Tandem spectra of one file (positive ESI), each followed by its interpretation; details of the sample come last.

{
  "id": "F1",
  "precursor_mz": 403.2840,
  "peaks": [[403.285, 1.000, "C25H39O4+ precursor"], [284.267, 0.190], [311.236, 0.180, "C22H31O+ (C3H8O3 lost)"], [293.226, 0.091, "C22H29+"], [283.264, 0.067, "C18H35O2+"], [269.225, 0.051, "C20H29+"], [283.204, 0.039, "C20H27O+"], [329.251, 0.039], [183.113, 0.033], [241.152, 0.030], [129.062, 0.029], [175.148, 0.026, "C13H19+"], [227.143, 0.025, "C16H19O+"], [223.152, 0.025], [283.235, 0.024], [121.101, 0.024, "C9H13+"], [385.275, 0.024, "C25H37O3+ (H2O lost)"], [260.951, 0.023], [117.068, 0.022], [385.262, 0.021], [213.161, 0.021], [149.130, 0.021]]
}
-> Ion formula probably C25H39O4+. Estimated probability 0.80. Eluted at 2.0 min.
Chance of each structure for C25H38O4 [M+H]+: CCC(=O)OC1CCC2C3CCC45CC6(O)CC(CC(C6)C4(C)C3CCC12C)O5 (21%); CCOC(=O)C(CC1CCC2C3CCC4=CCCCC4(C)C3CCC12C)C(=O)O (4%); COC1CC2C(CCC34C(OC(C)=O)OC(C)C3CCC24)C2(C)CCC3CC3C12 (4%); other (71%)

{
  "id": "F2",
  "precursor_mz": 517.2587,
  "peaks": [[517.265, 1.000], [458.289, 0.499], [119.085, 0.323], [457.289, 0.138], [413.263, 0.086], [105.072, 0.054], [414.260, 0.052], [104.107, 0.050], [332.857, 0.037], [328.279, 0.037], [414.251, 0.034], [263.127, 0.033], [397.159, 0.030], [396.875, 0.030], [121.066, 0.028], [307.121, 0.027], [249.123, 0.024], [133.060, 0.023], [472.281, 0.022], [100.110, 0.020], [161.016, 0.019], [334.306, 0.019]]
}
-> Low-mass fragments fit 121.066 C8H9O+, 119.085 C9H11+, 104.107 C5H14NO+. Eluted at 1.9 min.

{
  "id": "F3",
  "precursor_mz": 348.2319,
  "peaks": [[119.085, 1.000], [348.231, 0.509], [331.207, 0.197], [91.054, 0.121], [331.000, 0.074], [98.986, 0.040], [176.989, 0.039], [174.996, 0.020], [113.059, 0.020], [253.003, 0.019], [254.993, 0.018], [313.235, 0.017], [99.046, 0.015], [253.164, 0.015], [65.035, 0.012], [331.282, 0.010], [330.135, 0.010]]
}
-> Losses from the precursor: NH3 to 331.207. Low-mass fragments fit 119.085 C9H11+, 91.054 C7H7+. Eluted at 2.0 min.

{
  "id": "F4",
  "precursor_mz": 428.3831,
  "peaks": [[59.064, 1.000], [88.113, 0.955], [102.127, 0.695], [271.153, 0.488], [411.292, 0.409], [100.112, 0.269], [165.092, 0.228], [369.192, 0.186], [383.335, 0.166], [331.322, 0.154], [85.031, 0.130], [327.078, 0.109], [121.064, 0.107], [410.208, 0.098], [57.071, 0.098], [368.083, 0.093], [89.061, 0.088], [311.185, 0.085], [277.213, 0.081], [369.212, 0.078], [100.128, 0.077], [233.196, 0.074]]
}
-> Low-mass fragments fit 102.127 C6H16N+, 100.112 C6H14N+, 89.061 C4H9O2+, 88.113 C5H14N+. Eluted at 1.9 min.

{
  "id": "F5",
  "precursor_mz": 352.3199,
  "peaks": [[352.320, 1.000, "C22H42NO2+ precursor"], [335.294, 0.570, "C22H39O2+ (NH3 lost)"], [317.278, 0.083], [307.301, 0.081, "C21H39O+ (CH3NO lost)"], [337.164, 0.072], [81.071, 0.072, "C6H9+"], [317.290, 0.053], [310.177, 0.051], [67.055, 0.036, "C5H7+"], [161.132, 0.033, "C12H17+"], [334.207, 0.033], [95.084, 0.030, "C7H11+"], [145.101, 0.030, "C11H13+"], [109.098, 0.030], [123.121, 0.029], [121.102, 0.028, "C9H13+"], [83.088, 0.027], [142.153, 0.025], [215.177, 0.023], [93.070, 0.023], [137.132, 0.022], [175.149, 0.022]]
}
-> Ion formula probably C22H42NO2+. Estimated probability 0.88. Eluted at 2.0 min.

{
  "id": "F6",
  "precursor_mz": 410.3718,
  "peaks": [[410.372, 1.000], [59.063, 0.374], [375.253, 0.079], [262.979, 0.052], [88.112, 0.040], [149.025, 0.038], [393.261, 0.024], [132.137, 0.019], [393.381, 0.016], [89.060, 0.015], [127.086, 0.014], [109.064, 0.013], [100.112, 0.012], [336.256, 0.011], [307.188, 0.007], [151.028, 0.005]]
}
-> Low-mass fragments fit 132.137 C7H18NO+, 88.112 C5H14N+. Eluted at 2.0 min.

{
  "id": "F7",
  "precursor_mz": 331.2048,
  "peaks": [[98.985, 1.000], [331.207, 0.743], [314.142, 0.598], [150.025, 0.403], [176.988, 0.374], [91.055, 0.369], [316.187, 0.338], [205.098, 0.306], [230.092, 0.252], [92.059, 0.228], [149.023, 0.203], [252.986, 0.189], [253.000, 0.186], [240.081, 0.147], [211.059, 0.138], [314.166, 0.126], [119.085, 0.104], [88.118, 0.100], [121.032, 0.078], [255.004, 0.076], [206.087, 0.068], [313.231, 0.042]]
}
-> Ion formula probably C24H27O+. This ion alone may not settle the call. Much of the strong signal is not assigned to this ion. Eluted at 2.0 min.

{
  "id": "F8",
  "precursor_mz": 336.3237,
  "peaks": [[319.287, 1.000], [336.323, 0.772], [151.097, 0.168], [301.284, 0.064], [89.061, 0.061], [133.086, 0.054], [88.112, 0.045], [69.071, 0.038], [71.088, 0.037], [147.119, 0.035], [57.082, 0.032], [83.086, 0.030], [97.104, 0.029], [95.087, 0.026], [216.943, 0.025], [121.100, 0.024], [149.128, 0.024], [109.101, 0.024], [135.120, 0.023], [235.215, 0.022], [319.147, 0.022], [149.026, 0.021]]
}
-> Ion formula probably C22H42NO+. Eluted at 1.9 min.

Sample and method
Run type: pooled QC
Data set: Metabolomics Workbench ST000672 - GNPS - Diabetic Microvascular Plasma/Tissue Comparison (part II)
